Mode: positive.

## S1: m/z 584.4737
89.061:56[C4H9O2+] 133.086:114[C6H13O3+] 177.112:71[C8H17O4+] 184.073:7 221.138:19[C10H21O5+] 265.164:12 283.174:16 327.201:24[C14H31O8+] 353.216:6 371.227:455[C16H35O9+] 525.371:17 526.375:92 554.334:16 567.445:65[C30H63O9+ (loss of NH3)] 582.597:11 584.471:999[precursor]
ID: Tentatively CCCCCCCCCCCCCCOCCOCCOCCOCCOCCOCCOCCOCCO or a related isomer (C30H62O9, [M+NH4]+). Class: Organooxygen compounds. Observed at 141 s.
Possible structures for C30H62O9 [M+NH4]+ (probability): CCCCCCCCCCCCCCOCCOCCOCCOCCOCCOCCOCCOCCO 39%; CCCCCCCCCCCCC(C)OCCOCCOCCOCCOCCOCCOCCOCCO (in silico) 5%; not listed 56%

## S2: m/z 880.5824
104.105:28 184.075:236[C12H10NO+] 350.324:39 489.290:62 524.373:680 525.372:68 546.358:84 547.352:107[C32H52O5P+] 548.360:112 562.318:90 622.336:102 623.339:134 624.341:137[C36H51NO6P+] 624.361:50[C33H55NO8P+] 818.529:60 818.562:208 819.566:171[C51H80O6P+ (loss of CH3NO2)] 820.559:999[C50H79NO6P+ (loss of C2H4O2)] 826.556:80[C52H77NO5P+ (loss of 3 H2O)] 844.541:243 850.913:70 862.550:365
ID: Tentatively the lipid PC 44:10;O (C52H84NO9P, [M+H-H2O]+). Observed at 141 s.

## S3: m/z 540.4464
89.061:76 133.086:156 177.112:79 221.138:23 239.149:21 283.174:28[C12H27O7+] 309.191:7 327.202:606[C14H31O8+] 523.418:119[C28H59O8+ (loss of NH3)] 538.729:6 540.445:999[precursor]
ID: Likely formula C28H58O8 ([M+NH4]+, ion C28H62NO8+). Observed at 145 s.
Possible structures for C28H58O8 [M+NH4]+ (probability): CCCCCCCCCCCCCCOCCOCCOCCOCCOCCOCCOCCO 26%; CCCCCCCCCCCCC(C)OCCOCCOCCOCCOCCOCCOCCO (in silico) 6%; not listed 68%

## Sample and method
Organism or sample type: Rattus norvegicus
Sample: genotype: low capacity runner; time: 52 weeks of diet; material: plasma; treatment: caloric restriction 40%; method: reversed phase LC-QTOF; feeding state: Fast
Data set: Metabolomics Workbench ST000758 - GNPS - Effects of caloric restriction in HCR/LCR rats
